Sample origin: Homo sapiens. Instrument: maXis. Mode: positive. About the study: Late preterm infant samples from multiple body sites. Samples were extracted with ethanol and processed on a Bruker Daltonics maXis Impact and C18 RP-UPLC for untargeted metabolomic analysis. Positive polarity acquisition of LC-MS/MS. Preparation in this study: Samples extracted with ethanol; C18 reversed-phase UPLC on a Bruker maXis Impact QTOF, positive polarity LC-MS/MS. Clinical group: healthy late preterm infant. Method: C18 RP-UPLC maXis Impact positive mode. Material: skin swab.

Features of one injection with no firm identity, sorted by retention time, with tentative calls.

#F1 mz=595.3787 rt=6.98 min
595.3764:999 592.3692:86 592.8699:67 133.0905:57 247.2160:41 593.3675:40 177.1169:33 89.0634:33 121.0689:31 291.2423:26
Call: Ion formula probably C31H56NaO9+. A better scan would help confirm this.

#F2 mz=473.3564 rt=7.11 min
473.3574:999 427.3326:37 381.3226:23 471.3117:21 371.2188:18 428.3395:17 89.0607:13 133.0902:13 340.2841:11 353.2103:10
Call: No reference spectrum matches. No confident formula. By mass alone: 89.0607 C4H9O2+.

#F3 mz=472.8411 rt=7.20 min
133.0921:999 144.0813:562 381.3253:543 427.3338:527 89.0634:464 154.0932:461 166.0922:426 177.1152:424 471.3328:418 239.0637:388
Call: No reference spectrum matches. No confident formula.

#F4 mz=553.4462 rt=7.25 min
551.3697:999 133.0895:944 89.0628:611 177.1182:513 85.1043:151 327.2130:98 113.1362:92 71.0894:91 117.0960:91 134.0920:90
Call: Ion formula probably C28H61N2O8+. Another ion of the same compound would help confirm this. Much of the strong signal is not assigned to this ion.

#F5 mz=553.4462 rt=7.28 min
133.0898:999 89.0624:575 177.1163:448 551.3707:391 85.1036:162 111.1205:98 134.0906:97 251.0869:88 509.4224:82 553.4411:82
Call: Ion formula probably C28H61N2O8+. Another ion of the same compound would help confirm this.
Annotated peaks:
509.4224 = C26H57N2O7+ loss of C2H4O
553.4411 = C28H61N2O8+ precursor

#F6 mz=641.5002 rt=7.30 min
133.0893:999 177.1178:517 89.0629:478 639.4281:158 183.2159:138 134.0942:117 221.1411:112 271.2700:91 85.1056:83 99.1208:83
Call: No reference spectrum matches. No confident formula.

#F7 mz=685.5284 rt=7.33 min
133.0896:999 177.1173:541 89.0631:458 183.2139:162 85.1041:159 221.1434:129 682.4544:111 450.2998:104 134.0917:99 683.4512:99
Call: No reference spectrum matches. No confident formula.

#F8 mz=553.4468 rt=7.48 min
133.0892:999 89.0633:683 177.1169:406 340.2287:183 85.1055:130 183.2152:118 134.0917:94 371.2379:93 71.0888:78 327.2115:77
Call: Ion formula probably C28H61N2O8+. Another ion of the same compound would help confirm this.
Annotated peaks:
327.2115 = C13H31N2O7+
371.2379 = C15H35N2O8+

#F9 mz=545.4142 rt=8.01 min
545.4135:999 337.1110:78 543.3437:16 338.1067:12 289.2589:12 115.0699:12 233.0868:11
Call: Ion formula probably C32H58NaO5+. Another ion of the same compound would help confirm this.

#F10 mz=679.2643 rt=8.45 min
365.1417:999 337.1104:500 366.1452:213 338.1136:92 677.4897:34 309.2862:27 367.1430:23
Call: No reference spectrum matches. Tentative formulas, best first: C33H43O15+ (79% of fragment height).

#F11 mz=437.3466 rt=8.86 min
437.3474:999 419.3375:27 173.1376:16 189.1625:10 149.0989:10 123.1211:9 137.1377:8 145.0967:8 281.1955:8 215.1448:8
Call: Ion formula probably C30H45O2+. A better scan would help confirm this.

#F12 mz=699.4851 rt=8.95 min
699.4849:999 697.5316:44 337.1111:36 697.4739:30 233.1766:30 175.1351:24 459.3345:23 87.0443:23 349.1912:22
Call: Ion formula probably C38H69NO8P+. The selected precursor is its M+1 isotope peak.

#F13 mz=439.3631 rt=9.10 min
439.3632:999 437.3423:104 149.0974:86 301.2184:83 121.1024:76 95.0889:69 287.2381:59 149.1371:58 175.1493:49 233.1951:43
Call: C30H47O2+; most likely C30H46O2 as [M+H]+. No structure assigned. A better scan would help confirm this.
Annotated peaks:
121.1024 = C9H13+
149.0974 = C10H13O+
175.1493 = C13H19+
287.2381 = C20H31O+
301.2184 = C20H29O2+
Ranked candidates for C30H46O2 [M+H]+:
0.06 CC1(CO)CCC2(C)CCC3(C)C(=CC(=O)C4C5(C)CC=CC(C)(C)C5CCC43C)C2C1
0.05 CC1CCC2(C)CCC3(C)C(=CC(=O)C4C5(C)CCC(=O)C(C)(C)C5CCC43C)C2C1C
0.05 Olean-12-ene-3,11-dione, CC1(C)CCC2(C)CCC3(C)C(=CC(=O)C4C5(C)CCC(=O)C(C)(C)C5CCC43C)C2C1
0.84 something else

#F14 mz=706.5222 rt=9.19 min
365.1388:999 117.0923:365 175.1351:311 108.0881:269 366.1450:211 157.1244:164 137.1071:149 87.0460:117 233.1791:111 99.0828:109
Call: Ion formula probably C41H73NO6P+. Another ion of the same compound would help confirm this.

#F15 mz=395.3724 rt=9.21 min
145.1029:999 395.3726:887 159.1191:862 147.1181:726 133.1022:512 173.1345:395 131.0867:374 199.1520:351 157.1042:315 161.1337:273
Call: Ion formula probably C29H47+. A better scan would help confirm this.
Annotated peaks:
131.0867 = C10H11+
133.1022 = C10H13+
145.1029 = C11H13+
147.1181 = C11H15+
161.1337 = C12H17+
173.1345 = C13H17+
395.3726 = C29H47+ precursor
Ranked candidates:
0.13 Ikshusterol, CCC(CCC(C)C1CCC2C3C(O)C=C4CC(O)CCC4(C)C3CCC12C)C(C)C as [M+H-2H2O]+
0.03 Stigmast-4-ene-3,6-diol, CCC(CCC(C)C1CCC2C3CC(O)C4=CC(O)CCC4(C)C3CCC12C)C(C)C as [M+H-2H2O]+
0.03 CCC(CCC(C)C1CCC2C3C=CC4=CC=CCC4(C)C3CCC12C)C(C)C as [M+H]+
0.81 something else

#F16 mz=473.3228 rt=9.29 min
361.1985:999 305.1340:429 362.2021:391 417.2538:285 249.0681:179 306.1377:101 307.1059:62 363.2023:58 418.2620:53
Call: C29H46O3P+; most likely C29H45O3P as [M+H]+. No structure assigned.
Annotated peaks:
305.1340 = C17H22O3P+
417.2538 = C25H38O3P+ loss of C4H8
Ranked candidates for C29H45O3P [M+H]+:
0.25 CC(C)(C)c1ccc(OP(C)(=O)Oc2ccc(C(C)(C)C)cc2C(C)(C)C)c(C(C)(C)C)c1
0.14 bis(2,4-ditert-butylphenyl) methyl phosphite, COP(Oc1ccc(C(C)(C)C)cc1C(C)(C)C)Oc1ccc(C(C)(C)C)cc1C(C)(C)C
0.11 Cc1cc(C(C)(C)C)c(OP(O)Oc2ccc(C(C)(C)C)cc2C(C)(C)C)c(C(C)(C)C)c1
0.50 something else

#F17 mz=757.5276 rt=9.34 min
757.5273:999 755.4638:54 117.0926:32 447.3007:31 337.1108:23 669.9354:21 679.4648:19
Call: Ion formula probably C42H75N2NaO6P+. Another ion of the same compound would help confirm this.

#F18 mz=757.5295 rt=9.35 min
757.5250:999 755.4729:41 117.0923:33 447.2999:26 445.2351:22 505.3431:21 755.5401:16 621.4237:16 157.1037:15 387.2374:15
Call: Ion formula probably C42H75N2NaO6P+. Another ion of the same compound would help confirm this.

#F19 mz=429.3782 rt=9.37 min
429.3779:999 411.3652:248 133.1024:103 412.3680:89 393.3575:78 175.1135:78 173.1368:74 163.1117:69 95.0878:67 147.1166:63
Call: The ion is C29H49O2+. A better scan would help confirm this.
Annotated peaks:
133.1024 = C10H13+
147.1166 = C11H15+
163.1117 = C11H15O+
175.1135 = C12H15O+
411.3652 = C29H47O+ loss of H2O
429.3779 = C29H49O2+ precursor

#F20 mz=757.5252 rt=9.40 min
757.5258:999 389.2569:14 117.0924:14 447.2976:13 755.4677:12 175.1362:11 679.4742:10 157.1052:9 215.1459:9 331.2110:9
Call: Ion formula probably C42H75N2NaO6P+. Another ion of the same compound would help confirm this.
Annotated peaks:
117.0924 = C6H13O2+
215.1459 = C15H19O+
679.4742 = C36H69N2NaO6P+ loss of C6H6
757.5258 = C42H75N2NaO6P+ precursor

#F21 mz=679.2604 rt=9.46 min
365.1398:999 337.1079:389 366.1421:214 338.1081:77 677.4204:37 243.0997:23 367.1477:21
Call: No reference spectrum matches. Tentative formulas, best first: C33H43O15+ (94% of fragment height).

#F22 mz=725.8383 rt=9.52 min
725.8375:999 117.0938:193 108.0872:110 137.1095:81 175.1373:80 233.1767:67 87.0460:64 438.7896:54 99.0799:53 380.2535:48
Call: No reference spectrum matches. No confident formula. By mass alone: 137.1095 C8H13N2+, 87.0460 C4H7O2+.

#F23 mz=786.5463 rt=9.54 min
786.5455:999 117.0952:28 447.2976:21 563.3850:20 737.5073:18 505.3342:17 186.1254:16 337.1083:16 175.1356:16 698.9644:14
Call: Ion formula probably C44H78NNaO7P+. Another ion of the same compound would help confirm this.
Annotated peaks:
186.1254 = C11H17NNa+
447.2976 = C25H45NaO3P+
786.5455 = C44H78NNaO7P+ precursor

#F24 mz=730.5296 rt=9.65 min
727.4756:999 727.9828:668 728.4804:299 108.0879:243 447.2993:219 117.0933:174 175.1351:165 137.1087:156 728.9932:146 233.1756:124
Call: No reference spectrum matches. No confident formula. By mass alone: 137.1087 C8H13N2+.

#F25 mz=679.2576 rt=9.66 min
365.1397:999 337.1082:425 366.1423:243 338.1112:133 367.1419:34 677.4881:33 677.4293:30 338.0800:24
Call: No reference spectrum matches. Tentative formulas, best first: C33H43O15+ (89% of fragment height); C31H44NaO15+ (89% of fragment height).

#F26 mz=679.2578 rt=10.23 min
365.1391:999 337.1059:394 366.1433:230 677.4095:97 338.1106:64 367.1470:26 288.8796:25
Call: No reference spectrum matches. Tentative formulas, best first: C33H43O15+ (84% of fragment height); C31H44NaO15+ (84% of fragment height).

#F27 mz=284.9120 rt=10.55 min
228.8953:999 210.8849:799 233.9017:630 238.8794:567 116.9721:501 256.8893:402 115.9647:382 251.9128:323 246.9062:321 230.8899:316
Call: Likely inorganic or metal-containing ion.

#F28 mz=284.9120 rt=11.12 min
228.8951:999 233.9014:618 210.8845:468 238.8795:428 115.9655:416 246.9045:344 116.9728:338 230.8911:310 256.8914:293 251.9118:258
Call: Likely inorganic or metal-containing ion.

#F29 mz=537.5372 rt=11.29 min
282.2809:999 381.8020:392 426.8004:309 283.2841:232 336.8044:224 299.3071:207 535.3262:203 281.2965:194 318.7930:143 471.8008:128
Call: Tentatively N-[2-(hexadecanoylamino)ethyl]hexadecanamide, CCCCCCCCCCCCCCCC(=O)NCCNC(=O)CCCCCCCCCCCCCCC or a related isomer (C34H68N2O2, [M+H]+). Much of the strong signal is not assigned to this ion.

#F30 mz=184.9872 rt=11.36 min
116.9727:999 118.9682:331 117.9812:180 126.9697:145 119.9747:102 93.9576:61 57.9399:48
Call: Likely inorganic or metal-containing ion.

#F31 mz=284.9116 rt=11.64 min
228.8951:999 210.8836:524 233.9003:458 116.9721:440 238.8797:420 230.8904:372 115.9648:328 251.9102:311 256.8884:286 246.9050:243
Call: Likely inorganic or metal-containing ion.

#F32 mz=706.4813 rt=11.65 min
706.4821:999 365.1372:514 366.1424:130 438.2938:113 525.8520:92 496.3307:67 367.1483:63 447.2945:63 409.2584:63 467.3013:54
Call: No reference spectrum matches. Tentative formulas, best first: C40H69NO7P+ (80% of fragment height).

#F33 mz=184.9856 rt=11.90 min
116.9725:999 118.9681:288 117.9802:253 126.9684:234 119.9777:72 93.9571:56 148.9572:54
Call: Likely inorganic or metal-containing ion.

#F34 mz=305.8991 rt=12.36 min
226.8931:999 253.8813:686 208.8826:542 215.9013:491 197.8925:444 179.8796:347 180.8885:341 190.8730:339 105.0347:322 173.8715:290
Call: Likely inorganic or metal-containing ion.
